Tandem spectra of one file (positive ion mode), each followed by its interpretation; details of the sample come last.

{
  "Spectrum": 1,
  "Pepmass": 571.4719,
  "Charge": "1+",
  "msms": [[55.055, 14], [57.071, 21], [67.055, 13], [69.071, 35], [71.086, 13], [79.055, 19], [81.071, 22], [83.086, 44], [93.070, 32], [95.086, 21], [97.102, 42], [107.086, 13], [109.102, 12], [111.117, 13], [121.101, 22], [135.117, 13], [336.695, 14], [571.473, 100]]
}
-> Ion formula probably C37H63O4+. tR 6.6 min.
Assigned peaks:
55.055 = C4H7+
57.071 = C4H9+
67.055 = C5H7+
69.071 = C5H9+
71.086 = C5H11+
79.055 = C6H7+
81.071 = C6H9+
83.086 = C6H11+
93.070 = C7H9+
95.086 = C7H11+
97.102 = C7H13+
107.086 = C8H11+
109.102 = C8H13+
111.117 = C8H15+
121.101 = C9H13+
135.117 = C10H15+
571.473 = C37H63O4+ (precursor)

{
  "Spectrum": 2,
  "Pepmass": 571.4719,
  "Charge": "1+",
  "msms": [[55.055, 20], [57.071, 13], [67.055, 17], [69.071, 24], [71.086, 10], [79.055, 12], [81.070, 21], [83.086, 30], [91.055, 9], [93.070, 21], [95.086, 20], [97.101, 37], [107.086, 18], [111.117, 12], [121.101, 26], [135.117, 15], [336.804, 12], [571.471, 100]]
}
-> Ion formula probably C37H63O4+. tR 6.5 min.
Assigned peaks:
55.055 = C4H7+
57.071 = C4H9+
67.055 = C5H7+
69.071 = C5H9+
71.086 = C5H11+
79.055 = C6H7+
81.070 = C6H9+
83.086 = C6H11+
91.055 = C7H7+
93.070 = C7H9+
95.086 = C7H11+
97.101 = C7H13+
107.086 = C8H11+
111.117 = C8H15+
121.101 = C9H13+
135.117 = C10H15+
571.471 = C37H63O4+ (precursor)

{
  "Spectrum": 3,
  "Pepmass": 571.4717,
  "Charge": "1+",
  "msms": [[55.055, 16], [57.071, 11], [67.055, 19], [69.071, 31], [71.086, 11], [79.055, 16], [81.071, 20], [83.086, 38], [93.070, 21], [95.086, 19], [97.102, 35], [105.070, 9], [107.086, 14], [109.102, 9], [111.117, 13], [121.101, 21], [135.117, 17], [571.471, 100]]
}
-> Ion formula probably C37H63O4+. tR 6.7 min.
Assigned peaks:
55.055 = C4H7+
57.071 = C4H9+
67.055 = C5H7+
69.071 = C5H9+
71.086 = C5H11+
79.055 = C6H7+
81.071 = C6H9+
83.086 = C6H11+
93.070 = C7H9+
95.086 = C7H11+
97.102 = C7H13+
105.070 = C8H9+
107.086 = C8H11+
109.102 = C8H13+
111.117 = C8H15+
121.101 = C9H13+
135.117 = C10H15+
571.471 = C37H63O4+ (precursor)

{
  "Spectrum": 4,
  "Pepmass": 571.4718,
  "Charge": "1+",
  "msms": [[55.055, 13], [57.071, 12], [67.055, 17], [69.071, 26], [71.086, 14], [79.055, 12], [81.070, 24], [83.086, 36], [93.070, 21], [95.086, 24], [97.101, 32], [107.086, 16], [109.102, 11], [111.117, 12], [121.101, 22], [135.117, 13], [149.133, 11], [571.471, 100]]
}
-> Ion formula probably C37H63O4+. tR 6.6 min.
Assigned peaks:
55.055 = C4H7+
57.071 = C4H9+
67.055 = C5H7+
69.071 = C5H9+
71.086 = C5H11+
79.055 = C6H7+
81.070 = C6H9+
83.086 = C6H11+
93.070 = C7H9+
95.086 = C7H11+
97.101 = C7H13+
107.086 = C8H11+
109.102 = C8H13+
111.117 = C8H15+
121.101 = C9H13+
135.117 = C10H15+
149.133 = C11H17+
571.471 = C37H63O4+ (precursor)

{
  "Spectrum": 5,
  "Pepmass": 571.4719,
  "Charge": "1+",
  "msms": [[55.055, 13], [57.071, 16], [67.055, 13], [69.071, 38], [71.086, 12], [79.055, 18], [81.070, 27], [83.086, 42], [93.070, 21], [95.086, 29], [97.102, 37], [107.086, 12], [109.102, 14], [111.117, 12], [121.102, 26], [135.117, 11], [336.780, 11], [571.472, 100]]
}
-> Ion formula probably C37H63O4+. tR 6.5 min.
Assigned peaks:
55.055 = C4H7+
57.071 = C4H9+
67.055 = C5H7+
69.071 = C5H9+
71.086 = C5H11+
79.055 = C6H7+
81.070 = C6H9+
83.086 = C6H11+
93.070 = C7H9+
95.086 = C7H11+
97.102 = C7H13+
107.086 = C8H11+
109.102 = C8H13+
111.117 = C8H15+
121.102 = C9H13+
135.117 = C10H15+
571.472 = C37H63O4+ (precursor)

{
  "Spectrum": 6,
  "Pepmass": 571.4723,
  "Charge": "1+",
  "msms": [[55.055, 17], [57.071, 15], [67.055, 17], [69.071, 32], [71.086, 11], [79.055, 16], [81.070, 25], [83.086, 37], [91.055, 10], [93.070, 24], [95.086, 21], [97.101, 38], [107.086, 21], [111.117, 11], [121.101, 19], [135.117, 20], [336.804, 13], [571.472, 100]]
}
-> Ion formula probably C37H63O4+. tR 6.4 min.
Assigned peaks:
55.055 = C4H7+
57.071 = C4H9+
67.055 = C5H7+
69.071 = C5H9+
71.086 = C5H11+
79.055 = C6H7+
81.070 = C6H9+
83.086 = C6H11+
91.055 = C7H7+
93.070 = C7H9+
95.086 = C7H11+
97.101 = C7H13+
107.086 = C8H11+
111.117 = C8H15+
121.101 = C9H13+
135.117 = C10H15+
571.472 = C37H63O4+ (precursor)

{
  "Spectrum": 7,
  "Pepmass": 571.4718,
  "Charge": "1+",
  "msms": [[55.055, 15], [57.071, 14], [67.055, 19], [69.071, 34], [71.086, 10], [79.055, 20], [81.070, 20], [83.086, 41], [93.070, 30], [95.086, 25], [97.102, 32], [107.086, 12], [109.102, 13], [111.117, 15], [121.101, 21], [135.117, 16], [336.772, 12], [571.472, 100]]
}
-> Ion formula probably C37H63O4+. tR 6.6 min.
Assigned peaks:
55.055 = C4H7+
57.071 = C4H9+
67.055 = C5H7+
69.071 = C5H9+
71.086 = C5H11+
79.055 = C6H7+
81.070 = C6H9+
83.086 = C6H11+
93.070 = C7H9+
95.086 = C7H11+
97.102 = C7H13+
107.086 = C8H11+
109.102 = C8H13+
111.117 = C8H15+
121.101 = C9H13+
135.117 = C10H15+
571.472 = C37H63O4+ (precursor)

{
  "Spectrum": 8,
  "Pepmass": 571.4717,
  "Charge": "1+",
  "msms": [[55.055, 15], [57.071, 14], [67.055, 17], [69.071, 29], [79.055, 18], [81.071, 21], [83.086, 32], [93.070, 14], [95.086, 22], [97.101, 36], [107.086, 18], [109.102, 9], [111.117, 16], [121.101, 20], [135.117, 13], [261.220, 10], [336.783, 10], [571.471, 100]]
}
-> Ion formula probably C37H63O4+. tR 6.6 min.
Assigned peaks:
55.055 = C4H7+
57.071 = C4H9+
67.055 = C5H7+
69.071 = C5H9+
79.055 = C6H7+
81.071 = C6H9+
83.086 = C6H11+
93.070 = C7H9+
95.086 = C7H11+
97.101 = C7H13+
107.086 = C8H11+
109.102 = C8H13+
111.117 = C8H15+
121.101 = C9H13+
135.117 = C10H15+
261.220 = C18H29O+
571.471 = C37H63O4+ (precursor)

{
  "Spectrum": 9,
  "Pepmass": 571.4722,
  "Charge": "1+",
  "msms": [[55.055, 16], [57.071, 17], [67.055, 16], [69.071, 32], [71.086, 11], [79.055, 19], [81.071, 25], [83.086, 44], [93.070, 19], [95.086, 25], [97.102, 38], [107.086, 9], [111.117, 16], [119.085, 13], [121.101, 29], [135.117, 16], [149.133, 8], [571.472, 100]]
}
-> Ion formula probably C37H63O4+. tR 6.4 min.
Assigned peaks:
55.055 = C4H7+
57.071 = C4H9+
67.055 = C5H7+
69.071 = C5H9+
71.086 = C5H11+
79.055 = C6H7+
81.071 = C6H9+
83.086 = C6H11+
93.070 = C7H9+
95.086 = C7H11+
97.102 = C7H13+
107.086 = C8H11+
111.117 = C8H15+
119.085 = C9H11+
121.101 = C9H13+
135.117 = C10H15+
149.133 = C11H17+
571.472 = C37H63O4+ (precursor)

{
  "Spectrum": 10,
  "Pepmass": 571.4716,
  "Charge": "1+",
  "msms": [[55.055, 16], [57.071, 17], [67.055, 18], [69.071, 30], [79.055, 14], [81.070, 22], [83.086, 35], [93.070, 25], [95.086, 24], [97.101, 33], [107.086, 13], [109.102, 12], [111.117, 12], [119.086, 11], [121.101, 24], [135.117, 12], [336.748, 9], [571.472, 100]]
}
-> Ion formula probably C37H63O4+. tR 6.7 min.
Assigned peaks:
55.055 = C4H7+
57.071 = C4H9+
67.055 = C5H7+
69.071 = C5H9+
79.055 = C6H7+
81.070 = C6H9+
83.086 = C6H11+
93.070 = C7H9+
95.086 = C7H11+
97.101 = C7H13+
107.086 = C8H11+
109.102 = C8H13+
111.117 = C8H15+
119.086 = C9H11+
121.101 = C9H13+
135.117 = C10H15+
571.472 = C37H63O4+ (precursor)

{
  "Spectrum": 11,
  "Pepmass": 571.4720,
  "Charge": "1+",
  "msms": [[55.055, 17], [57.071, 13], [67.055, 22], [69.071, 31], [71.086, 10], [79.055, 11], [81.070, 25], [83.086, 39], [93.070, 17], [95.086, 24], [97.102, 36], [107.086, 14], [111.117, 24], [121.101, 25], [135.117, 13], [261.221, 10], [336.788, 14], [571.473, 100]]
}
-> Ion formula probably C37H63O4+. tR 6.5 min.
Assigned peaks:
55.055 = C4H7+
57.071 = C4H9+
67.055 = C5H7+
69.071 = C5H9+
71.086 = C5H11+
79.055 = C6H7+
81.070 = C6H9+
83.086 = C6H11+
93.070 = C7H9+
95.086 = C7H11+
97.102 = C7H13+
107.086 = C8H11+
111.117 = C8H15+
121.101 = C9H13+
135.117 = C10H15+
261.221 = C18H29O+
571.473 = C37H63O4+ (precursor)

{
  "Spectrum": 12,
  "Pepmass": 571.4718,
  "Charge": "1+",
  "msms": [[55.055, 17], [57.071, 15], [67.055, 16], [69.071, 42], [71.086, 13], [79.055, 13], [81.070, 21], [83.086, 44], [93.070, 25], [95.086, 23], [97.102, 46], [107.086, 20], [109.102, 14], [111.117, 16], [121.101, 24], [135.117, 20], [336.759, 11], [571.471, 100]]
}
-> Ion formula probably C37H63O4+. tR 6.6 min.
Assigned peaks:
55.055 = C4H7+
57.071 = C4H9+
67.055 = C5H7+
69.071 = C5H9+
71.086 = C5H11+
79.055 = C6H7+
81.070 = C6H9+
83.086 = C6H11+
93.070 = C7H9+
95.086 = C7H11+
97.102 = C7H13+
107.086 = C8H11+
109.102 = C8H13+
111.117 = C8H15+
121.101 = C9H13+
135.117 = C10H15+
571.471 = C37H63O4+ (precursor)

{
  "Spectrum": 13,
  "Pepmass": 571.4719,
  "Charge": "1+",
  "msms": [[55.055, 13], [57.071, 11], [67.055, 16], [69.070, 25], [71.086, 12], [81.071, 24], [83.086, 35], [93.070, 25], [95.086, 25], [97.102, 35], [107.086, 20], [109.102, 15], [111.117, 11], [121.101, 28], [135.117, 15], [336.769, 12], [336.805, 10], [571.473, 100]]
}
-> Ion formula probably C37H63O4+. tR 6.5 min.
Assigned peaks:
55.055 = C4H7+
57.071 = C4H9+
67.055 = C5H7+
69.070 = C5H9+
71.086 = C5H11+
81.071 = C6H9+
83.086 = C6H11+
93.070 = C7H9+
95.086 = C7H11+
97.102 = C7H13+
107.086 = C8H11+
109.102 = C8H13+
111.117 = C8H15+
121.101 = C9H13+
135.117 = C10H15+
571.473 = C37H63O4+ (precursor)

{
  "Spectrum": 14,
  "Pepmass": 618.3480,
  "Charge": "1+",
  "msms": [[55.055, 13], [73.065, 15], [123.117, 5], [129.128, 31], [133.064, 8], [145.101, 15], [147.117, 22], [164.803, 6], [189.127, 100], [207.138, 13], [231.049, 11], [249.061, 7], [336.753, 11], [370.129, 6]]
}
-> Tentative formulas, best first: C30H52NO12+ (score 0.63, explains 78%). If C30H52NO12+: assigned ions: 249.061 C9H13O8+, 231.049 C9H11O7+, 207.138 C13H19O2+, 189.127 C13H17O+, 147.117 C11H15+, 145.101 C11H13+, 133.064 C9H9O+, 129.128 C8H17O+, 123.117 C9H15+, 73.065 C4H9O+, 55.055 C4H7+. tR 6.7 min.

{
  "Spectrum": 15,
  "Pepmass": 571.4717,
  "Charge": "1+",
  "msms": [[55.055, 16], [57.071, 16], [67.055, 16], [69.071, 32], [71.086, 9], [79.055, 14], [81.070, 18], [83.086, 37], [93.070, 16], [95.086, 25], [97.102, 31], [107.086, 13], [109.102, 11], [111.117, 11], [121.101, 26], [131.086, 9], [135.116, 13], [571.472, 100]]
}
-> Ion formula probably C37H63O4+. tR 6.7 min.
Assigned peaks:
55.055 = C4H7+
57.071 = C4H9+
67.055 = C5H7+
69.071 = C5H9+
71.086 = C5H11+
79.055 = C6H7+
81.070 = C6H9+
83.086 = C6H11+
93.070 = C7H9+
95.086 = C7H11+
97.102 = C7H13+
107.086 = C8H11+
109.102 = C8H13+
111.117 = C8H15+
121.101 = C9H13+
131.086 = C10H11+
135.116 = C10H15+
571.472 = C37H63O4+ (precursor)

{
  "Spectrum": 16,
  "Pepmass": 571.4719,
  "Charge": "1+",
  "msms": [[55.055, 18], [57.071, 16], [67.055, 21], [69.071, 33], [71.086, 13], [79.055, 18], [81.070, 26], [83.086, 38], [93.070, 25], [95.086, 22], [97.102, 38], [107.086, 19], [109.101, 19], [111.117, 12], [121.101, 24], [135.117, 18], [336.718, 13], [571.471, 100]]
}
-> Ion formula probably C37H63O4+. tR 6.5 min.
Assigned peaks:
55.055 = C4H7+
57.071 = C4H9+
67.055 = C5H7+
69.071 = C5H9+
71.086 = C5H11+
79.055 = C6H7+
81.070 = C6H9+
83.086 = C6H11+
93.070 = C7H9+
95.086 = C7H11+
97.102 = C7H13+
107.086 = C8H11+
109.101 = C8H13+
111.117 = C8H15+
121.101 = C9H13+
135.117 = C10H15+
571.471 = C37H63O4+ (precursor)

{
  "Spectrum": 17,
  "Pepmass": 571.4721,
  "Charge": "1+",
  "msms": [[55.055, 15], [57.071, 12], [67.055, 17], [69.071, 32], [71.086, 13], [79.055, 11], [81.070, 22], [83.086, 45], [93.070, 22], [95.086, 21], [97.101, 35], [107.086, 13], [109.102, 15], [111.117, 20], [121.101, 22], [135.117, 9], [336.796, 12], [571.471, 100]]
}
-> Ion formula probably C37H63O4+. tR 6.5 min.
Assigned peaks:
55.055 = C4H7+
57.071 = C4H9+
67.055 = C5H7+
69.071 = C5H9+
71.086 = C5H11+
79.055 = C6H7+
81.070 = C6H9+
83.086 = C6H11+
93.070 = C7H9+
95.086 = C7H11+
97.101 = C7H13+
107.086 = C8H11+
109.102 = C8H13+
111.117 = C8H15+
121.101 = C9H13+
135.117 = C10H15+
571.471 = C37H63O4+ (precursor)

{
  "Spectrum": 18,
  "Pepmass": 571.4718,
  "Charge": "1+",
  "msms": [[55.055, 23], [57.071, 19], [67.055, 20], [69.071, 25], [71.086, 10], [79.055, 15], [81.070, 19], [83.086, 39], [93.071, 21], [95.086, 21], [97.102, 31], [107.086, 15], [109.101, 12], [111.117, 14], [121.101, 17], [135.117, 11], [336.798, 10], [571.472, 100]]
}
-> Ion formula probably C37H63O4+. tR 6.6 min.
Assigned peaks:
55.055 = C4H7+
57.071 = C4H9+
67.055 = C5H7+
69.071 = C5H9+
71.086 = C5H11+
79.055 = C6H7+
81.070 = C6H9+
83.086 = C6H11+
93.071 = C7H9+
95.086 = C7H11+
97.102 = C7H13+
107.086 = C8H11+
109.101 = C8H13+
111.117 = C8H15+
121.101 = C9H13+
135.117 = C10H15+
571.472 = C37H63O4+ (precursor)

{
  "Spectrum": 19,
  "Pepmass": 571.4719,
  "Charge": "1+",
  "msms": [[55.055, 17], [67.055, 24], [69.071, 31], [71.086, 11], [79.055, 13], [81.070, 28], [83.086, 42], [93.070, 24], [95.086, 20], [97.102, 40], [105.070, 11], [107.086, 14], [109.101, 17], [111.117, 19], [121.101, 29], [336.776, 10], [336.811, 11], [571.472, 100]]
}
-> Ion formula probably C37H63O4+. tR 6.4 min.
Assigned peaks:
55.055 = C4H7+
67.055 = C5H7+
69.071 = C5H9+
71.086 = C5H11+
79.055 = C6H7+
81.070 = C6H9+
83.086 = C6H11+
93.070 = C7H9+
95.086 = C7H11+
97.102 = C7H13+
105.070 = C8H9+
107.086 = C8H11+
109.101 = C8H13+
111.117 = C8H15+
121.101 = C9H13+
571.472 = C37H63O4+ (precursor)

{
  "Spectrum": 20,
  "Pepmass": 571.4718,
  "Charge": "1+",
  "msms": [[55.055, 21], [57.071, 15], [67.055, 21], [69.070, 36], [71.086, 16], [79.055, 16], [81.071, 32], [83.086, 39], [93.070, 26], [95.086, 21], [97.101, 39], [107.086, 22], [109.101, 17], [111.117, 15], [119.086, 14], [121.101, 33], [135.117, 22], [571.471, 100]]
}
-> Ion formula probably C37H63O4+. tR 6.6 min.
Assigned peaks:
55.055 = C4H7+
57.071 = C4H9+
67.055 = C5H7+
69.070 = C5H9+
71.086 = C5H11+
79.055 = C6H7+
81.071 = C6H9+
83.086 = C6H11+
93.070 = C7H9+
95.086 = C7H11+
97.101 = C7H13+
107.086 = C8H11+
109.101 = C8H13+
111.117 = C8H15+
119.086 = C9H11+
121.101 = C9H13+
135.117 = C10H15+
571.471 = C37H63O4+ (precursor)

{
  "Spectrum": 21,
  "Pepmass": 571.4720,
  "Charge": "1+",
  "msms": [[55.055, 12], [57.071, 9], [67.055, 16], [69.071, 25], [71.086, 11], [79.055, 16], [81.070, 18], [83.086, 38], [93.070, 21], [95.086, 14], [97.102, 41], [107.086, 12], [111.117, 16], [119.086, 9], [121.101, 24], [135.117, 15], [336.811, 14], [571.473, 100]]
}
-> Ion formula probably C37H63O4+. tR 6.5 min.
Assigned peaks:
55.055 = C4H7+
57.071 = C4H9+
67.055 = C5H7+
69.071 = C5H9+
71.086 = C5H11+
79.055 = C6H7+
81.070 = C6H9+
83.086 = C6H11+
93.070 = C7H9+
95.086 = C7H11+
97.102 = C7H13+
107.086 = C8H11+
111.117 = C8H15+
119.086 = C9H11+
121.101 = C9H13+
135.117 = C10H15+
571.473 = C37H63O4+ (precursor)

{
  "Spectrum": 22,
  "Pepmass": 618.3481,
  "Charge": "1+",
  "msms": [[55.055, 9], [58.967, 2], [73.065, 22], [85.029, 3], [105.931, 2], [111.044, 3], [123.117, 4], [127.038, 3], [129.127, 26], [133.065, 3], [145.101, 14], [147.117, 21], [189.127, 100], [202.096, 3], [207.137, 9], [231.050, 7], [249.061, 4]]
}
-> Ion formula probably C30H52NO12+. Another ion of the same compound would help confirm this. tR 6.7 min.
Assigned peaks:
55.055 = C4H7+
73.065 = C4H9O+
123.117 = C9H15+
129.127 = C8H17O+
145.101 = C11H13+
147.117 = C11H15+
189.127 = C13H17O+
207.137 = C13H19O2+
231.050 = C9H11O7+

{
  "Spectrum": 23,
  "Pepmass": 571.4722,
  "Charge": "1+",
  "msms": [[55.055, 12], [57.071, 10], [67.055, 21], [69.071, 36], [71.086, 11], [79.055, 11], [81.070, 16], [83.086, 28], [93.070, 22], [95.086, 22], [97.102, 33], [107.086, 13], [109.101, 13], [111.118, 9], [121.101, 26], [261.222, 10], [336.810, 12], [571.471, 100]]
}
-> Ion formula probably C37H63O4+. tR 6.4 min.
Assigned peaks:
55.055 = C4H7+
57.071 = C4H9+
67.055 = C5H7+
69.071 = C5H9+
71.086 = C5H11+
79.055 = C6H7+
81.070 = C6H9+
83.086 = C6H11+
93.070 = C7H9+
95.086 = C7H11+
97.102 = C7H13+
107.086 = C8H11+
109.101 = C8H13+
111.118 = C8H15+
121.101 = C9H13+
261.222 = C18H29O+
571.471 = C37H63O4+ (precursor)

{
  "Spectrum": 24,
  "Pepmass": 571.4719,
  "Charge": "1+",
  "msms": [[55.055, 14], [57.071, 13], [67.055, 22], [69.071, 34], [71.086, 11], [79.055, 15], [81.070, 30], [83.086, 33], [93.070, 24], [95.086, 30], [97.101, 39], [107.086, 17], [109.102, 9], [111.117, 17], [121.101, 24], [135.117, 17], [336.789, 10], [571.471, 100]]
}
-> Ion formula probably C37H63O4+. tR 6.6 min.
Assigned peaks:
55.055 = C4H7+
57.071 = C4H9+
67.055 = C5H7+
69.071 = C5H9+
71.086 = C5H11+
79.055 = C6H7+
81.070 = C6H9+
83.086 = C6H11+
93.070 = C7H9+
95.086 = C7H11+
97.101 = C7H13+
107.086 = C8H11+
109.102 = C8H13+
111.117 = C8H15+
121.101 = C9H13+
135.117 = C10H15+
571.471 = C37H63O4+ (precursor)

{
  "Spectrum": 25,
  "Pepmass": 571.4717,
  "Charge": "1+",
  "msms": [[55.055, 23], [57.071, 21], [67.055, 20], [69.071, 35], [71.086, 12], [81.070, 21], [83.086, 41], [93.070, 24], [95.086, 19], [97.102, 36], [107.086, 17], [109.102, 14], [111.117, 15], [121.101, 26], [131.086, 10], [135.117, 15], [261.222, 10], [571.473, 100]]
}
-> Ion formula probably C37H63O4+. tR 6.6 min.
Assigned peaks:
55.055 = C4H7+
57.071 = C4H9+
67.055 = C5H7+
69.071 = C5H9+
71.086 = C5H11+
81.070 = C6H9+
83.086 = C6H11+
93.070 = C7H9+
95.086 = C7H11+
97.102 = C7H13+
107.086 = C8H11+
109.102 = C8H13+
111.117 = C8H15+
121.101 = C9H13+
131.086 = C10H11+
135.117 = C10H15+
261.222 = C18H29O+
571.473 = C37H63O4+ (precursor)

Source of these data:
Species: Epiphyllum oxypetalum
Acquired on: Orbitrap Fusion
Material: leaf
Setting: botanical garden, adult live plants
Project: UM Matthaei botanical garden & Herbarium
